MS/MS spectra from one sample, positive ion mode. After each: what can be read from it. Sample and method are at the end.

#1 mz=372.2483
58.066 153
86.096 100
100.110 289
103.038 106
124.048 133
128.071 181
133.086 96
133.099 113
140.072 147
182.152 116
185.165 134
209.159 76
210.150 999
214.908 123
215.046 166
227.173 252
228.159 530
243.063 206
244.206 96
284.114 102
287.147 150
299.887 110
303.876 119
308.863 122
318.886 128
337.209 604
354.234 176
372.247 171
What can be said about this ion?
Ion C18H34N3O5+, likely [M+H]+ of C18H33N3O5; structure open. A better scan would help confirm this. Eluted at 485 s.
Annotated peaks: 58.066 = C3H8N+ | 86.096 = C5H12N+ | 128.071 = C6H10NO2+ | 185.165 = C10H21N2O+ | 210.150 = C12H20NO2+ | 227.173 = C12H23N2O2+ | 228.159 = C12H22NO3+ | 244.206 = C17H26N+ | 337.209 = C18H29N2O4+ | 372.247 = C18H34N3O5+ (precursor)

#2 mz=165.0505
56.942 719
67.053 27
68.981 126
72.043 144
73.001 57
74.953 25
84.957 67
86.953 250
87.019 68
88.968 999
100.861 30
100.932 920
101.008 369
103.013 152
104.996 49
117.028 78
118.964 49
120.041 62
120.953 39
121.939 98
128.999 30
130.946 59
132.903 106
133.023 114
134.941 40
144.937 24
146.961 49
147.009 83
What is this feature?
Mass differences fit CH4O to 133.023. Eluted at 486 s.

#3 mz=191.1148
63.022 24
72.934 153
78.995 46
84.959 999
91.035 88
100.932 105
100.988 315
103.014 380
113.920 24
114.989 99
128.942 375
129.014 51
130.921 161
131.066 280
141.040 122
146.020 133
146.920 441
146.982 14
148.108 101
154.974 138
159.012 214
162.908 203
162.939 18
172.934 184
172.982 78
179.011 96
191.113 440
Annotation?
Best ion formula, uncertain: C9H16N2NaO+. Another ion of the same compound would help confirm this. Much of the strong signal is not assigned to this ion. Eluted at 489 s.

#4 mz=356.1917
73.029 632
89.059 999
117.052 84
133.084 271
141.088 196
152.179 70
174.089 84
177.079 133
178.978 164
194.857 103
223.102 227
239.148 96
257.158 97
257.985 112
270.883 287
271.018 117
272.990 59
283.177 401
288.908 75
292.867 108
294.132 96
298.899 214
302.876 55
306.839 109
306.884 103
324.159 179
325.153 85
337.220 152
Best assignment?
Tentatively O=C(O)CCOCCOCCOCCOCCOCCC(=O)O (C14H26O9, [M+NH4]+). Eluted at 491 s.

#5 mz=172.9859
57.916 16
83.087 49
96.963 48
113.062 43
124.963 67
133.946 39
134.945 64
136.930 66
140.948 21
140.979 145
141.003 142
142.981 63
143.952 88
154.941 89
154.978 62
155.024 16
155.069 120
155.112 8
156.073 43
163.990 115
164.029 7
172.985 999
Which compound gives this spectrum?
Reads as inorganic or metal-containing ion. A better scan would help confirm this. Eluted at 492 s.

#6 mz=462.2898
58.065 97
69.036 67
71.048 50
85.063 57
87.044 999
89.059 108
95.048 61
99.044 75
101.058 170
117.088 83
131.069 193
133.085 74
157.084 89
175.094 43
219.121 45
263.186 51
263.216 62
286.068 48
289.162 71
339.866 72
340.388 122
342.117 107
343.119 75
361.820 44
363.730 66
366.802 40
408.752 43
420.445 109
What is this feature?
Best ion formula, uncertain: C19H44NO11+. A better scan would help confirm this. Eluted at 493 s.
Annotated peaks: 71.048 = C4H7O+ | 85.063 = C5H9O+ | 87.044 = C4H7O2+ | 89.059 = C4H9O2+ | 95.048 = C6H7O+ | 99.044 = C5H7O2+ | 131.069 = C6H11O3+ | 133.085 = C6H13O3+ | 219.121 = C10H19O5+
Possible structures for C19H40O11 [M+NH4]+ (probability): 0.22 OCCOCCOCCOCCOCCOCCOCCOCCOCCOCO | 0.06 COC(O)COCCOCCOCCOCCOCCOCCOCCOCCO | 0.72 something else

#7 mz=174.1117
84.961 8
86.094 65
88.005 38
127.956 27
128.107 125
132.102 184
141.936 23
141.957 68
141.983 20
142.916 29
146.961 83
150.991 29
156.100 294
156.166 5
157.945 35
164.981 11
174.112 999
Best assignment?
Ion C8H16NO3+, likely [M+H]+ of C8H15NO3; structure open. A better scan would help confirm this. Eluted at 495 s.
Annotated peaks: 128.107 = C7H14NO+ | 132.102 = C6H14NO2+ | 156.100 = C8H14NO2+ | 174.112 = C8H16NO3+ (precursor)
Possible structures for C8H15NO3 [M+H]+ (probability): 0.07 N-Acetyl-allo-isoleucine, CCC(C)C(NC(C)=O)C(=O)O | 0.03 N-acetyl-l-leucine, CC(=O)NC(CC(C)C)C(=O)O | 0.90 something else

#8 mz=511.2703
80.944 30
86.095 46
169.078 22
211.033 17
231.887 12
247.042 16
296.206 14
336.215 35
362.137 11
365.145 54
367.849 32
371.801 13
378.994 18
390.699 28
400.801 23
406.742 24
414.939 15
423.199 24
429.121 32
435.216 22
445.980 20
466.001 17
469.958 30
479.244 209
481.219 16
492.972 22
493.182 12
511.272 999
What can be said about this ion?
Mass differences fit CH4O to 479.244. Eluted at 501 s.

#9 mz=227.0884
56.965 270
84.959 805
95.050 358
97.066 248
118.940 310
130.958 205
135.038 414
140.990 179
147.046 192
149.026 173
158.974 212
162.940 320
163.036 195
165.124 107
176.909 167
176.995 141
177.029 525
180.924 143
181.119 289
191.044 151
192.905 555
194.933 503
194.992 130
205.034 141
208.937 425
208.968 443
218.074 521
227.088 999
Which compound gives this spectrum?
Unknown. Eluted at 502 s.

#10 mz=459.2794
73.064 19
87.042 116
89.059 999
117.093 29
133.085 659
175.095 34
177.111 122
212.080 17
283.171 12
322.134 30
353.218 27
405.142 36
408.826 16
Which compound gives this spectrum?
[M+H]+ of C20H42O11, probably decaethylene glycol, OCCOCCOCCOCCOCCOCCOCCOCCOCCOCCO. Likely class: Organooxygen compounds. Eluted at 503 s.
Annotated peaks: 89.059 = C4H9O2+ (piece *CCOCCO) | 133.085 = C6H13O3+ (piece *CCOCCOCCO) | 177.111 = C8H17O4+ (piece *CCOCCOCCOCCO)
Possible structures for C20H42O11 [M+H]+ (probability): 0.80 decaethylene glycol, OCCOCCOCCOCCOCCOCCOCCOCCOCCOCCO | 0.20 something else

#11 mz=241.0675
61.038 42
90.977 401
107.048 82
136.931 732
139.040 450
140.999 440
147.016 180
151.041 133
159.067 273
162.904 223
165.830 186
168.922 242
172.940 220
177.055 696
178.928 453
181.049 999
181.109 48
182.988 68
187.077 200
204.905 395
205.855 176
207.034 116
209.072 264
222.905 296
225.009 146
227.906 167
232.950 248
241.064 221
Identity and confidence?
The ion is C9H14NaO6+. A better scan would help confirm this. Much of the strong signal is not assigned to this ion. Eluted at 508 s.

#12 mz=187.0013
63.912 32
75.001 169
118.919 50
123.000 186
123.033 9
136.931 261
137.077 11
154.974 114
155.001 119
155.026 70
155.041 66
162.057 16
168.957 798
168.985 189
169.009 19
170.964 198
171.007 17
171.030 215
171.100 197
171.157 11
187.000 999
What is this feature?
Reads as inorganic or metal-containing ion. A better scan would help confirm this. Eluted at 509 s.

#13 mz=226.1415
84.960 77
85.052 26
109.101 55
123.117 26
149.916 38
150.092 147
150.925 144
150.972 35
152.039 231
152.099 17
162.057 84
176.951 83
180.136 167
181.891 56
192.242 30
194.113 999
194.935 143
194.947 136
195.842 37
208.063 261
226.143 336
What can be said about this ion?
Mass differences fit CH4O to 194.113, CH2O2 to 180.136. Eluted at 510 s.

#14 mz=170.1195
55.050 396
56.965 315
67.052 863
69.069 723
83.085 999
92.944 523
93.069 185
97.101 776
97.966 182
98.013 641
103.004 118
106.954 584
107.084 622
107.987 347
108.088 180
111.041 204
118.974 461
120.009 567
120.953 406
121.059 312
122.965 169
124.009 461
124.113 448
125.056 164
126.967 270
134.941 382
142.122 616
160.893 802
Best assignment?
Mass differences fit CH2O2 to 124.113. Eluted at 512 s.

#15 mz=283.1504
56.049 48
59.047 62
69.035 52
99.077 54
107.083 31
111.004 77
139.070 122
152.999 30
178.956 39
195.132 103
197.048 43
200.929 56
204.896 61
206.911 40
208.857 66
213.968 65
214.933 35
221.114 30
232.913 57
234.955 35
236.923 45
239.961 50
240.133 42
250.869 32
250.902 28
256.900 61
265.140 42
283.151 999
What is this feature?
Mass differences fit H2O to 265.140. Eluted at 512 s.

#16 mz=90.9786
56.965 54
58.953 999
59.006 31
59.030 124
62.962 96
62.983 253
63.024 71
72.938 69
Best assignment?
Reads as inorganic or metal-containing ion. Eluted at 515 s.

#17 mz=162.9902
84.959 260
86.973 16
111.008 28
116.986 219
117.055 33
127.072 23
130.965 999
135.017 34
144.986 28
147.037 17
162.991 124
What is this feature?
Reads as inorganic or metal-containing ion. Eluted at 515 s.

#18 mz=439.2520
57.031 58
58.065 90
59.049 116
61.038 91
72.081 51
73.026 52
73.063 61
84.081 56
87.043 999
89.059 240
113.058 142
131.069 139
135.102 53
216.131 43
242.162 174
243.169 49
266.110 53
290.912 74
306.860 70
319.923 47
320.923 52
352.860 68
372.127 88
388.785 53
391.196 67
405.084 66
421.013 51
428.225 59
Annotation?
Ion C20H39O10+, likely [M+H]+ of C20H38O10; structure open. A better scan would help confirm this. Eluted at 517 s.
Annotated peaks: 59.049 = C3H7O+ | 87.043 = C4H7O2+ | 89.059 = C4H9O2+ | 113.058 = C6H9O2+ | 131.069 = C6H11O3+ | 135.102 = C6H15O3+ | 391.196 = C18H31O9+
Possible structures for C20H38O10 [M+H]+ (probability): 0.05 C=C(C)C(=O)OCCOCCOCCOCCOCCOCCOCCOCCO | 0.04 C=COCCOCCOCCOCCOCCOCCOCCOCCOC(C)=O | 0.03 CC(=O)OCCOCCOCCOCCOCCOCCOCC1COC(C)(C)O1 (in silico) | 0.88 something else

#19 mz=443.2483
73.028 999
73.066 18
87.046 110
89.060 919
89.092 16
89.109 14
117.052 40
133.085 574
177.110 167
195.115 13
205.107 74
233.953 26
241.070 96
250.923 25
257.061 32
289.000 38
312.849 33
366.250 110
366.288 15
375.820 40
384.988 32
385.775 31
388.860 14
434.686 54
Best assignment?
Ion C19H39O11+, likely [M+H]+ of C19H38O11; structure open. Eluted at 522 s.
Annotated peaks: 73.028 = C3H5O2+ | 89.060 = C4H9O2+ | 133.085 = C6H13O3+ | 205.107 = C9H17O5+ | 241.070 = C11H13O6+
Possible structures for C19H38O11 [M+H]+ (probability): 0.17 O=COCCOCCOCCOCCOCCOCCOCCOCCOCCO (in silico) | 0.05 O=C(O)CCOCCOCCOCCOCCOCCOCCOCCOCCO | 0.78 something else

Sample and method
MS platform: 6545 Q-TOF LC/MS
Preparation in this study: BALF extracted with chloroform-methanol-water (1:3:1); LC-MS/MS on Agilent 6545 Q-TOF, Poroshell 120 SB-C18 column (2.1x100 mm, 2.7 um), positive mode.
Run type: pooled QC
Dataset: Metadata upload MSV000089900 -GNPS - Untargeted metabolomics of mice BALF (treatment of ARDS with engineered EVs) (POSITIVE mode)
